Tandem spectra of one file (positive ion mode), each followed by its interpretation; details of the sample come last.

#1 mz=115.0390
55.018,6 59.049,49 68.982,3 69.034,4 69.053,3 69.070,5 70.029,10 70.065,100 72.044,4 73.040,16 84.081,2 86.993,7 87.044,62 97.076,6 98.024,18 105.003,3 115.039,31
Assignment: Losses from the precursor: CO to 87.044. Low-mass fragments fit 87.044 C4H7O2+, 73.040 C2H5N2O+, 70.029 C3H4NO+, 59.049 C3H7O+, 55.018 C3H3O+. Eluted at 1.1 min.

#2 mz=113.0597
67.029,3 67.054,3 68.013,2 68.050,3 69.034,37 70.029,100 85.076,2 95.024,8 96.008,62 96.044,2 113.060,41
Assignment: Ion C6H9O2+, likely [M+H]+ of C6H8O2; structure open. Eluted at 1.1 min.

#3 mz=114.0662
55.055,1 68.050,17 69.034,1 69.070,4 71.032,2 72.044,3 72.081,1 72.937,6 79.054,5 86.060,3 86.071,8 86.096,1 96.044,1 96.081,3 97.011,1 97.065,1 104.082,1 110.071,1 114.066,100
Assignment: Ion formula C4H8N3O+; adduct and structure open. Eluted at 1.1 min.

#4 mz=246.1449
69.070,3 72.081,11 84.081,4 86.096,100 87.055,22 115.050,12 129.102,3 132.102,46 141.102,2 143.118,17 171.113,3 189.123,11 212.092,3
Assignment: [M+H]+ of C10H19N3O4; a weak lead is Gly-Gly-Leu, CC(C)CC(NC(=O)CNC(=O)CN)C(=O)O or something close to it. Class: Carboxylic acids and derivatives. (p = 0.61). Eluted at 1.1 min.
Possible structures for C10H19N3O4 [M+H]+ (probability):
- 61% Gly-Gly-Leu, CC(C)CC(NC(=O)CNC(=O)CN)C(=O)O
- 4% Gly-Gly-Ile, CCC(C)C(NC(=O)CNC(=O)CN)C(=O)O
- 35% none of these
Fragment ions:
- m/z 189.123 C8H17N2O3+ loss of C2H3NO
- m/z 143.118 C7H15N2O+ loss of C3H5NO3
- m/z 132.102 C6H14NO2+ loss of C4H6N2O2
- m/z 115.050 C4H7N2O2+ loss of C6H13NO2
- m/z 87.055 C3H7N2O+ loss of C7H13NO3
- m/z 86.096 C5H12N+ loss of C5H8N2O4
- m/z 72.081 C4H10N+ loss of C6H10N2O4

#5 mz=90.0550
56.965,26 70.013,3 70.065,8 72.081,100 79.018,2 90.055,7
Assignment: Ion formula C3H8NO2+; adduct and structure open. Much of the strong signal is not assigned to this ion. Eluted at 1.1 min.

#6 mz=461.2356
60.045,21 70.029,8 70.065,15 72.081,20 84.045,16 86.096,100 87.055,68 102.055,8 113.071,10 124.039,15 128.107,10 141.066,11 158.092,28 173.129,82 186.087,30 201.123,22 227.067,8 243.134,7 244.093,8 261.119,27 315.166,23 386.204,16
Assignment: Ion C18H33N6O8+, likely [M+H]+ of C18H32N6O8; structure open. Class: Polypeptides. (p = 0.70). Eluted at 1.1 min.
Possible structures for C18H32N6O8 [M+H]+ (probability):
- 6% CCC(C)C(NC(=O)C(N)CO)C(=O)NC(C)C(=O)NCC(=O)NCC(=O)NCC(=O)O (in silico)
- 6% CC(C)CC(N)C(=O)NC(CO)C(=O)NCC(=O)NCC(=O)NC(CCC(N)=O)C(=O)O
- 88% none of these
Fragment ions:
- m/z 386.204 C16H28N5O6+ loss of C2H5NO2
- m/z 315.166 C13H23N4O5+ loss of C5H10N2O3
- m/z 261.119 C9H17N4O5+
- m/z 244.093 C9H14N3O5+
- m/z 243.134 C11H19N2O4+
- m/z 227.067 C9H11N2O5+
- m/z 201.123 C9H17N2O3+
- m/z 186.087 C7H12N3O3+
- m/z 173.129 C8H17N2O2+
- m/z 158.092 C6H12N3O2+
- m/z 141.066 C6H9N2O2+
- m/z 128.107 C7H14NO+
- m/z 124.039 C6H6NO2+
- m/z 113.071 C5H9N2O+
- m/z 102.055 C4H8NO2+
- m/z 87.055 C3H7N2O+
- m/z 86.096 C5H12N+
- m/z 84.045 C4H6NO+
- m/z 72.081 C4H10N+
- m/z 70.065 C4H8N+
- m/z 70.029 C3H4NO+
- m/z 60.045 C2H6NO+

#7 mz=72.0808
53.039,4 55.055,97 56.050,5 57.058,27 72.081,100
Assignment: Ion formula C4H10N+; adduct and structure open. Possibly formed in the source. (p = 1.00). Eluted at 1.1 min.
Fragment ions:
- m/z 72.081 C4H10N+ precursor
- m/z 56.050 C3H6N+ loss of CH4
- m/z 55.055 C4H7+ loss of NH3

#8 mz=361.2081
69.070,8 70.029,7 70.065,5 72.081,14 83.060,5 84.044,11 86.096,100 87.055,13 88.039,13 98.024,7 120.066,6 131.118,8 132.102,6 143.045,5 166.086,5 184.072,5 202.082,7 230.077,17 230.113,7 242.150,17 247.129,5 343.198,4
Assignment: [M+H]+ of C15H28N4O6; a weak lead is Ile-Gln-Thr, CCC(C)C(N)C(=O)NC(CCC(N)=O)C(=O)NC(C(=O)O)C(C)O or something close to it. (p = 0.51). Eluted at 1.1 min.
Possible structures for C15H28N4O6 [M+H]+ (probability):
- 25% Ile-Gln-Thr, CCC(C)C(N)C(=O)NC(CCC(N)=O)C(=O)NC(C(=O)O)C(C)O
- 7% Leu-Gln-Thr, CC(C)CC(N)C(=O)NC(CCC(N)=O)C(=O)NC(C(=O)O)C(C)O
- 68% none of these
Fragment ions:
- m/z 343.198 C15H27N4O5+ loss of H2O
- m/z 247.129 C10H19N2O5+ loss of C5H10N2O
- m/z 242.150 C11H20N3O3+ loss of C4H9NO3
- m/z 230.113 C9H16N3O4+ loss of C6H13NO2
- m/z 230.077 C8H12N3O5+ loss of C7H17NO
- m/z 202.082 C7H12N3O4+ loss of C8H17NO2
- m/z 184.072 C7H10N3O3+ loss of C8H19NO3
- m/z 166.086 C9H12NO2+ loss of C6H17N3O4
- m/z 143.045 C5H7N2O3+
- m/z 132.102 C6H14NO2+
- m/z 131.118 C6H15N2O+
- m/z 120.066 C4H10NO3+
- m/z 98.024 C4H4NO2+
- m/z 88.039 C3H6NO2+
- m/z 87.055 C3H7N2O+
- m/z 86.096 C5H12N+
- m/z 84.044 C4H6NO+
- m/z 83.060 C4H7N2+
- m/z 72.081 C4H10N+
- m/z 70.065 C4H8N+
- m/z 70.029 C3H4NO+
- m/z 69.070 C5H9+

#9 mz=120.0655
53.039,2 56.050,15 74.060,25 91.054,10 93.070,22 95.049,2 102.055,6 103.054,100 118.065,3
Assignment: Ion C4H10NO3+, likely [M+H]+ of C4H9NO3; structure open. Eluted at 1.1 min.

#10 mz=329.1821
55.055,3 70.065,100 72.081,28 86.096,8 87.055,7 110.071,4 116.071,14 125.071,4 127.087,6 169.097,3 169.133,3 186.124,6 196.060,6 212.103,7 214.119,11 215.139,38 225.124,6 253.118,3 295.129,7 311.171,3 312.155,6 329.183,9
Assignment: [M+H]+ of C14H24N4O5; a weak lead is Val-Asn-Pro, CC(C)C(N)C(=O)NC(CC(N)=O)C(=O)N1CCCC1C(=O)O or something close to it. (p = 0.65). Eluted at 1.1 min.
Possible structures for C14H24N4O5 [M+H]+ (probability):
- 65% Val-Asn-Pro, CC(C)C(N)C(=O)NC(CC(N)=O)C(=O)N1CCCC1C(=O)O
- 35% none of these
Fragment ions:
- m/z 329.183 C14H25N4O5+ precursor
- m/z 312.155 C14H22N3O5+ loss of NH3
- m/z 225.124 C11H17N2O3+ loss of C3H8N2O2
- m/z 215.139 C10H19N2O3+ loss of C4H6N2O2
- m/z 214.119 C9H16N3O3+ loss of C5H9NO2
- m/z 212.103 C9H14N3O3+ loss of C5H11NO2
- m/z 196.060 C9H10NO4+ loss of C5H15N3O
- m/z 186.124 C8H16N3O2+ loss of C6H9NO3
- m/z 127.087 C6H11N2O+
- m/z 116.071 C5H10NO2+
- m/z 87.055 C3H7N2O+
- m/z 86.096 C5H12N+
- m/z 72.081 C4H10N+
- m/z 70.065 C4H8N+

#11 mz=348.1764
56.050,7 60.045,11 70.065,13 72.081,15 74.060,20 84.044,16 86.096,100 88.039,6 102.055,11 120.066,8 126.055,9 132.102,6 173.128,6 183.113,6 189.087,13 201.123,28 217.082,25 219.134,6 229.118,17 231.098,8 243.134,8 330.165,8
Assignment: [M+H]+ of C14H25N3O7; a weak lead is Ile-Asp-Thr, CCC(C)C(N)C(=O)NC(CC(=O)O)C(=O)NC(C(=O)O)C(C)O or something close to it. Class: Polypeptides. (p = 0.52). Eluted at 1.1 min.
Possible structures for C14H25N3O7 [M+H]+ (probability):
- 35% Ile-Asp-Thr, CCC(C)C(N)C(=O)NC(CC(=O)O)C(=O)NC(C(=O)O)C(C)O
- 5% Leu-Asp-Thr, CC(C)CC(N)C(=O)NC(CC(=O)O)C(=O)NC(C(=O)O)C(C)O
- 60% none of these
Fragment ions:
- m/z 243.134 C11H19N2O4+ loss of C3H7NO3
- m/z 231.098 C9H15N2O5+ loss of C5H11NO2
- m/z 229.118 C10H17N2O4+ loss of C4H9NO3
- m/z 219.134 C9H19N2O4+ loss of C5H7NO3
- m/z 217.082 C8H13N2O5+ loss of C6H13NO2
- m/z 201.123 C9H17N2O3+ loss of C5H9NO4
- m/z 189.087 C7H13N2O4+ loss of C7H13NO3
- m/z 183.113 C9H15N2O2+ loss of C5H11NO5
- m/z 173.128 C8H17N2O2+ loss of C6H9NO5
- m/z 132.102 C6H14NO2+
- m/z 126.055 C6H8NO2+
- m/z 120.066 C4H10NO3+
- m/z 102.055 C4H8NO2+
- m/z 88.039 C3H6NO2+
- m/z 86.096 C5H12N+
- m/z 84.044 C4H6NO+
- m/z 74.060 C3H8NO+
- m/z 72.081 C4H10N+
- m/z 70.065 C4H8N+
- m/z 60.045 C2H6NO+
- m/z 56.050 C3H6N+

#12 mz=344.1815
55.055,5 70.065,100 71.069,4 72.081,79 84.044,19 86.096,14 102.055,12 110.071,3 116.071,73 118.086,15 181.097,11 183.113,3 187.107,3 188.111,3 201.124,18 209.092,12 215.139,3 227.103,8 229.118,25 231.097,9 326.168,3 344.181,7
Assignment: [M+H]+ of C15H25N3O6; a weak lead is Glu-Val-Pro, CC(C)C(NC(=O)C(N)CCC(=O)O)C(=O)N1CCCC1C(=O)O or something close to it. Class: Carboxylic acids and derivatives. (p = 0.58). Eluted at 1.2 min.
Possible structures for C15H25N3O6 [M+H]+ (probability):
- 58% Glu-Val-Pro, CC(C)C(NC(=O)C(N)CCC(=O)O)C(=O)N1CCCC1C(=O)O
- 4% Val-Glu-Pro, CC(C)C(N)C(=O)NC(CCC(=O)O)C(=O)N1CCCC1C(=O)O
- 4% Pro-Glu-Val, CC(C)C(NC(=O)C(CCC(=O)O)NC(=O)C1CCCN1)C(=O)O
- 34% none of these
Fragment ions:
- m/z 344.181 C15H26N3O6+ precursor
- m/z 231.097 C9H15N2O5+ loss of C6H11NO
- m/z 229.118 C10H17N2O4+ loss of C5H9NO2
- m/z 227.103 C10H15N2O4+ loss of C5H11NO2
- m/z 209.092 C10H13N2O3+ loss of C5H13NO3
- m/z 201.124 C9H17N2O3+ loss of C6H9NO3
- m/z 181.097 C9H13N2O2+ loss of C6H13NO4
- m/z 118.086 C5H12NO2+
- m/z 116.071 C5H10NO2+
- m/z 102.055 C4H8NO2+
- m/z 86.096 C5H12N+
- m/z 84.044 C4H6NO+
- m/z 72.081 C4H10N+
- m/z 70.065 C4H8N+
- m/z 55.055 C4H7+

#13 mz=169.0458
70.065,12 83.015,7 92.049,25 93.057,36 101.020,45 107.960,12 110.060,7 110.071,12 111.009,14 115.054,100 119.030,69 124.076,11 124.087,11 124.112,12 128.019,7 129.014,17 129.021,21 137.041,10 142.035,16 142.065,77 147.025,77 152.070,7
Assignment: Losses from the precursor: HCN to 142.035. Eluted at 1.2 min.

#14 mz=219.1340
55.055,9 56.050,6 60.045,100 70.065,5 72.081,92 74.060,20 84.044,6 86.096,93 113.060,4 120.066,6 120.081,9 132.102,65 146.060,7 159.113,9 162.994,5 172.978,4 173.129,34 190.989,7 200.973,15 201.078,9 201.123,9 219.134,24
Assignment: Ion C9H19N2O4+, likely [M+H]+ of C9H18N2O4; structure open. Class: Carboxylic acids and derivatives. (p = 0.98). Eluted at 1.2 min.
Possible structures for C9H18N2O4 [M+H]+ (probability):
- 30% Serylleucine, CC(C)CC(NC(=O)C(N)CO)C(=O)O
- 13% Ser-Ile, CCC(C)C(NC(=O)C(N)CO)C(=O)O
- 57% none of these
Fragment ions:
- m/z 219.134 C9H19N2O4+ precursor
- m/z 201.123 C9H17N2O3+ loss of H2O
- m/z 173.129 C8H17N2O2+ loss of CH2O2
- m/z 159.113 C7H15N2O2+ loss of C2H4O2
- m/z 132.102 C6H14NO2+ loss of C3H5NO2
- m/z 120.081 C8H10N+ loss of CH9NO4
- m/z 120.066 C4H10NO3+ loss of C5H9NO
- m/z 113.060 C6H9O2+ loss of C3H10N2O2
- m/z 86.096 C5H12N+ loss of C4H7NO4
- m/z 84.044 C4H6NO+ loss of C5H13NO3
- m/z 74.060 C3H8NO+ loss of C6H11NO3
- m/z 72.081 C4H10N+ loss of C5H9NO4
- m/z 70.065 C4H8N+ loss of C5H11NO4
- m/z 60.045 C2H6NO+ loss of C7H13NO3
- m/z 56.050 C3H6N+ loss of C6H13NO4
- m/z 55.055 C4H7+ loss of C5H12N2O4

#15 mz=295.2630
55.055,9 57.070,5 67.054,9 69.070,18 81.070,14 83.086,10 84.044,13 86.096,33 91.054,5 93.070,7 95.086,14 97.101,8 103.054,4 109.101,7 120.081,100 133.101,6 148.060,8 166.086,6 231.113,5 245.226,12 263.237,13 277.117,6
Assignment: Losses from the precursor: CH4O to 263.237. Low-mass fragments fit 109.101 C8H13+, 97.101 C7H13+, 95.086 C7H11+, 93.070 C7H9+, 86.096 C5H12N+, 84.044 C4H6NO+, 83.086 C6H11+, 81.070 C6H9+, 69.070 C5H9+, 67.054 C5H7+, 55.055 C4H7+. Eluted at 1.2 min.

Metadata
Source: Mus musculus
Instrument: Q Exactive
Study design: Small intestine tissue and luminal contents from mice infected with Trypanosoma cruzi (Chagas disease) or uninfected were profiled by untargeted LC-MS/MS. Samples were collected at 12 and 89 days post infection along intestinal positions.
Run details: time: 89 days post infection; method: C8 reverse phase, positive mode, Q Exactive ddMS2; treatment: uninfected control; material: small intestine contents
Data set: Mice GIMap Small-Intestine Positive
Accession: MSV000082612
